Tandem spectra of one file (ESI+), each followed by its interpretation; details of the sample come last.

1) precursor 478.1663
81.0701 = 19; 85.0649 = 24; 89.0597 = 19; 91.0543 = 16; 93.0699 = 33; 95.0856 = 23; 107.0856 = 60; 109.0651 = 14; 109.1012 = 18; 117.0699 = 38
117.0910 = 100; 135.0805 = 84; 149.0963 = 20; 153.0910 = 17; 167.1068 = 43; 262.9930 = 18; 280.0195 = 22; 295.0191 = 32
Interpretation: Low-mass fragments fit 167.1068 C10H15O2+, 153.0910 C9H13O2+, 149.0963 C10H13O+, 135.0805 C9H11O+, 117.0910 C6H13O2+, 117.0699 C9H9+, 109.1012 C8H13+, 109.0651 C7H9O+, 107.0856 C8H11+, 95.0856 C7H11+, 93.0699 C7H9+, 91.0543 C7H7+, 89.0597 C4H9O2+, 85.0649 C5H9O+, 81.0701 C6H9+. Often a marker: 91.0543 (benzyl or tropylium), 89.0597 (polyethylene glycol unit); isomers are possible. Formula: undetermined. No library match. Retention time: 613 s.

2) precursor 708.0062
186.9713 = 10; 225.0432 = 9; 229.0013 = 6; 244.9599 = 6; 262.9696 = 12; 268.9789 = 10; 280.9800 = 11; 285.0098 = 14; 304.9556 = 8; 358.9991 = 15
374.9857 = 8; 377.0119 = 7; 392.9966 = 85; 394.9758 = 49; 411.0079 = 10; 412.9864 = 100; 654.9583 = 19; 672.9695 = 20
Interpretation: Losses from the precursor: H2O + NH3 to 672.9695. Formula: undetermined. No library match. Retention time: 615 s.

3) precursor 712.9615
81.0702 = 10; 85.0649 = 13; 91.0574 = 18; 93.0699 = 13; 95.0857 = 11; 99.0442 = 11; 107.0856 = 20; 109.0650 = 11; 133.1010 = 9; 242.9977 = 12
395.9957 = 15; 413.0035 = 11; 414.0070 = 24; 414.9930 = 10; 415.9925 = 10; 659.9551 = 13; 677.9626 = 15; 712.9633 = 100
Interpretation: Low-mass fragments fit 133.1010 C10H13+, 109.0650 C7H9O+, 107.0856 C8H11+, 99.0442 C5H7O2+, 95.0857 C7H11+, 93.0699 C7H9+, 85.0649 C5H9O+, 81.0702 C6H9+. Formula: undetermined. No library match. Retention time: 625 s.

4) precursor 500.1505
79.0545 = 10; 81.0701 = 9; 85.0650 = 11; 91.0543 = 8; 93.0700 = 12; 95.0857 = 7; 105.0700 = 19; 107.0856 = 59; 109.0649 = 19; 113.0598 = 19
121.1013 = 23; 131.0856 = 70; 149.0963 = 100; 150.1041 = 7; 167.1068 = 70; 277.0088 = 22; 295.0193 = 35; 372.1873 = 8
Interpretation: Low-mass fragments fit 167.1068 C10H15O2+, 149.0963 C10H13O+, 131.0856 C10H11+, 121.1013 C9H13+, 113.0598 C6H9O2+, 109.0649 C7H9O+, 107.0856 C8H11+, 105.0700 C8H9+, 95.0857 C7H11+, 93.0700 C7H9+, 91.0543 C7H7+, 85.0650 C5H9O+, 81.0701 C6H9+, 79.0545 C6H7+. Candidate ion formulas, none certain: C29H23FNO6+ (97% of fragment height). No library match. Retention time: 629 s.

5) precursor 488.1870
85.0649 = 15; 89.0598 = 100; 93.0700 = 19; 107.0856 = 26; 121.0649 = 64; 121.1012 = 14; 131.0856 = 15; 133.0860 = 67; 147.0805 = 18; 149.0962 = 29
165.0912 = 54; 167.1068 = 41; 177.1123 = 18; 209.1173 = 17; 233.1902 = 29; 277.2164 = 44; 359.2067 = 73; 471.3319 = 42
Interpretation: Low-mass fragments fit 167.1068 C10H15O2+, 165.0912 C10H13O2+, 149.0962 C10H13O+, 133.0860 C6H13O3+, 131.0856 C10H11+, 121.1012 C9H13+, 121.0649 C8H9O+, 107.0856 C8H11+, 93.0700 C7H9+, 89.0598 C4H9O2+, 85.0649 C5H9O+. Often a marker: 133.0860 (polyethylene glycol unit), 89.0598 (polyethylene glycol unit); isomers are possible. Formula: undetermined. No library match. Retention time: 630 s.

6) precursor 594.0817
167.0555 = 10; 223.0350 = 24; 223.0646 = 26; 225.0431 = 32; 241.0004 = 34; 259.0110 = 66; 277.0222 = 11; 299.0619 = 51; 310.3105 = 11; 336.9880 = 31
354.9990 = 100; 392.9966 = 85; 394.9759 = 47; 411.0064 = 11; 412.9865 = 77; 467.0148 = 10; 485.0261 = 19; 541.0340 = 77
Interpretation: Formula: undetermined. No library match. Retention time: 635 s.

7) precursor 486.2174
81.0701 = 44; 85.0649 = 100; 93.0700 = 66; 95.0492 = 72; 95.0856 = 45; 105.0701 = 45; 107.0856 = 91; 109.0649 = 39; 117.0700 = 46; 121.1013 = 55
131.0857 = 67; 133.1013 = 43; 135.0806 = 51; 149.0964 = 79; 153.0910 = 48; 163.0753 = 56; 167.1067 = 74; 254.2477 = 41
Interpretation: Low-mass fragments fit 167.1067 C10H15O2+, 153.0910 C9H13O2+, 149.0964 C10H13O+, 135.0806 C9H11O+, 133.1013 C10H13+, 131.0857 C10H11+, 121.1013 C9H13+, 117.0700 C9H9+, 109.0649 C7H9O+, 107.0856 C8H11+, 105.0701 C8H9+, 95.0856 C7H11+, 95.0492 C6H7O+, 93.0700 C7H9+, 85.0649 C5H9O+, 81.0701 C6H9+. Candidate ion formulas, none certain: C19H36NO13+ (100% of fragment height). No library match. Retention time: 653 s.

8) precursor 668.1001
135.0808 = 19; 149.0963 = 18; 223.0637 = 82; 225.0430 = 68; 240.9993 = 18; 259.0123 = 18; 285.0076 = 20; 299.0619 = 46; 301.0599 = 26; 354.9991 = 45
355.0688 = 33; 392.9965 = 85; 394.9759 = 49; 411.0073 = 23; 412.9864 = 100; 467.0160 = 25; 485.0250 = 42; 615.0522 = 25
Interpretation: Low-mass fragments fit 149.0963 C10H13O+, 135.0808 C9H11O+. Formula: undetermined. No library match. Retention time: 656 s.

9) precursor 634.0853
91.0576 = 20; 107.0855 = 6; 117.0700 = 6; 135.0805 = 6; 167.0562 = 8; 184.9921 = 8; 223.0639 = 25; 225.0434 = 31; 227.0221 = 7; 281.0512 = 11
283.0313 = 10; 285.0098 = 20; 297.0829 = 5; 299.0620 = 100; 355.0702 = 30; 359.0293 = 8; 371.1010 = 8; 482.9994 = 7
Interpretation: Low-mass fragments fit 167.0562 C6H7N4O2+, 135.0805 C9H11O+, 117.0700 C9H9+, 107.0855 C8H11+. Formula: undetermined. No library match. Retention time: 679 s.

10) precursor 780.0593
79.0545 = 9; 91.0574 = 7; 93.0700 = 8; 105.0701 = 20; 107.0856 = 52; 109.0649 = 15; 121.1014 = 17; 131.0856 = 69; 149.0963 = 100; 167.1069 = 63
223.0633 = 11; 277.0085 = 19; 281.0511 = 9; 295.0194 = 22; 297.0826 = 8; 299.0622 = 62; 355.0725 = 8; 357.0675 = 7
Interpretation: Low-mass fragments fit 167.1069 C10H15O2+, 149.0963 C10H13O+, 131.0856 C10H11+, 121.1014 C9H13+, 109.0649 C7H9O+, 107.0856 C8H11+, 105.0701 C8H9+, 93.0700 C7H9+, 79.0545 C6H7+. Formula: undetermined. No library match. Retention time: 693 s.

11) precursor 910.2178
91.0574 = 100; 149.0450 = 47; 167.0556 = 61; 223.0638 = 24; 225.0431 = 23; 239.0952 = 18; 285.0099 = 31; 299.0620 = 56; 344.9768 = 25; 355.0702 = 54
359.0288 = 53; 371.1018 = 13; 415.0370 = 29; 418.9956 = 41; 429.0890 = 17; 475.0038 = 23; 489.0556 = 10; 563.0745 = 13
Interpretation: Likely siloxane background ion. Retention time: 710 s.

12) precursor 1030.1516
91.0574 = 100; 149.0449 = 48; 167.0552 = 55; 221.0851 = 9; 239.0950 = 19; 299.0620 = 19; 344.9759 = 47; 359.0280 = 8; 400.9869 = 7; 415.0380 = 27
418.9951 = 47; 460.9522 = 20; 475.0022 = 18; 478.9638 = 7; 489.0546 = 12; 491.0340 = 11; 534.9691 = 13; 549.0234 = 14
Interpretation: Likely siloxane background ion. Retention time: 713 s.

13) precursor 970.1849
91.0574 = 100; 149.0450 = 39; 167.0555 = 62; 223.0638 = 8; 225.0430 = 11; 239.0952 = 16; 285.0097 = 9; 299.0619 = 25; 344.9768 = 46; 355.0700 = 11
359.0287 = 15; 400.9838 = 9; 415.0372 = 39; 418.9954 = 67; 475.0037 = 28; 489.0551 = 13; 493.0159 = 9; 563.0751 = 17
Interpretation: Likely siloxane background ion. Retention time: 720 s.

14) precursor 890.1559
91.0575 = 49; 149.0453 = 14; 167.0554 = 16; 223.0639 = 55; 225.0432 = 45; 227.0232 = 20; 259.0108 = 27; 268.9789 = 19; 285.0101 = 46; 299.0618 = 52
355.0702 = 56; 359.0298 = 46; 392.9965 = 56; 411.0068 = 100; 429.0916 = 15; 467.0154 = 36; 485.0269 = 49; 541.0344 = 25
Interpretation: Likely siloxane background ion. Retention time: 729 s.

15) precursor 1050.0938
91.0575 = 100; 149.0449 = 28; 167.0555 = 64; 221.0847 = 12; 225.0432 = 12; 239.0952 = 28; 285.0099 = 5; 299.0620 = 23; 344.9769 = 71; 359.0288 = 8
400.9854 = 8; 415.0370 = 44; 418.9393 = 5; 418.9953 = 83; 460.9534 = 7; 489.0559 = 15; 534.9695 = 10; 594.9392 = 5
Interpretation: Likely siloxane background ion. Retention time: 739 s.

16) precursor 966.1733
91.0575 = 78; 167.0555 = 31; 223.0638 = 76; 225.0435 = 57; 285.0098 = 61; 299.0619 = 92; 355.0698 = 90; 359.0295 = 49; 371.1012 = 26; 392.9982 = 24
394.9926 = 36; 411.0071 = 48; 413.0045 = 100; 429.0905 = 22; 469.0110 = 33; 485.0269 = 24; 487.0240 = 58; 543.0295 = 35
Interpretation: Likely siloxane background ion. Retention time: 774 s.

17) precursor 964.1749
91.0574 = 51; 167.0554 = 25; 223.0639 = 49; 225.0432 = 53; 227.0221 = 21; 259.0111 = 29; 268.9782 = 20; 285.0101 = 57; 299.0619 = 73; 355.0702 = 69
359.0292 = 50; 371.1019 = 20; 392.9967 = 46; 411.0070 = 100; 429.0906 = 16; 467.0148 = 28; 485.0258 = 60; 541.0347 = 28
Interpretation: Likely siloxane background ion. Retention time: 774 s.

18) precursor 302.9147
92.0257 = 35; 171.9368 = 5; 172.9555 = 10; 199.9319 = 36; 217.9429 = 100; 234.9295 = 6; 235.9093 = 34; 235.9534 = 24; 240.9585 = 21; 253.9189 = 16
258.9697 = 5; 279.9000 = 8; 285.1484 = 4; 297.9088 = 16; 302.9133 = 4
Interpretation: Likely inorganic or metal-containing ion. Retention time: 860 s.

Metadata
Source given for the study: environmental samples
Mass spectrometer: Q Exactive
Study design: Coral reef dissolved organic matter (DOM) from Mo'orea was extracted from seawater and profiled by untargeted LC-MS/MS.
Setting: coral reef, Mo'orea
Method: Q Exactive LC-MS/MS, PPL extract
Material: seawater DOM (PPL extract)
Title: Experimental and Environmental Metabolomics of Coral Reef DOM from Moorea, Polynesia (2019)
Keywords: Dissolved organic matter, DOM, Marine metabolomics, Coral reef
